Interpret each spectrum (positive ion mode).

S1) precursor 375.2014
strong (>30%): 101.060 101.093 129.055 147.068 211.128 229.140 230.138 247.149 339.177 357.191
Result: Ion formula probably C18H31O8+. This scan alone may not settle the call. Some main peaks are unassigned, so the spectrum may be mixed. Eluted at 265 s.

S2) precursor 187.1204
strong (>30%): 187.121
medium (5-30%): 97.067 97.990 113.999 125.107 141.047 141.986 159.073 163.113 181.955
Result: Composition C10H16N2Na+; not identified further. This ion alone may not settle the call. Eluted at 266 s.

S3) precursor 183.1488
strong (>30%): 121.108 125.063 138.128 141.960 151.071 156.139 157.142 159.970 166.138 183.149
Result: Ion formula probably C10H19N2O+. Some main peaks are unassigned, so the spectrum may be mixed. Eluted at 266 s.

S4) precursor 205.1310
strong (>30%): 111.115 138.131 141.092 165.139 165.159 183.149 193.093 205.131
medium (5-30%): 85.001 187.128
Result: Ion formula probably C10H18N2NaO+. This ion alone may not settle the call. Some main peaks are unassigned, so the spectrum may be mixed. Eluted at 267 s.

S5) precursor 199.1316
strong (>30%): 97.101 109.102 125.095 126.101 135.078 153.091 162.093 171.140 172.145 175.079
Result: Ion formula probably C11H19O3+. Some main peaks are unassigned, so the spectrum may be mixed. Eluted at 268 s.

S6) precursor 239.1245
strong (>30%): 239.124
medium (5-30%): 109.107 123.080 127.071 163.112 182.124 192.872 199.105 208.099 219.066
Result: Ion formula probably C11H20NaO4+. This ion alone may not settle the call. Eluted at 269 s.

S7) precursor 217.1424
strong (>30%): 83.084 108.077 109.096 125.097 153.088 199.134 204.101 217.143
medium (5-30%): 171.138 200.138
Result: Composition C11H21O4+; not identified further. This scan alone may not settle the call. Some main peaks are unassigned, so the spectrum may be mixed. Eluted at 269 s.

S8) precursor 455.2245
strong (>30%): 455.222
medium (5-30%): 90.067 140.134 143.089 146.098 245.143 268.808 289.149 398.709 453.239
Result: Composition C21H36NaO9+; not identified further. This ion alone may not settle the call. Some main peaks are unassigned, so the spectrum may be mixed. Eluted at 269 s.

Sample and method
Species: Homo sapiens
Instrument: maXis
Study design: Forensic study of skin chemistry from swabs of volunteers' hands (fingers and palm) and of their personal objects such as phones, keys and wallets. Samples come from many healthy volunteers, analysed by LC-MS/MS.
Sample: extract: ethanol-water (1:1); method: C18 reverse phase, ESI positive, maXis Impact HD; clinical group: healthy; material: skin swab, palm
Data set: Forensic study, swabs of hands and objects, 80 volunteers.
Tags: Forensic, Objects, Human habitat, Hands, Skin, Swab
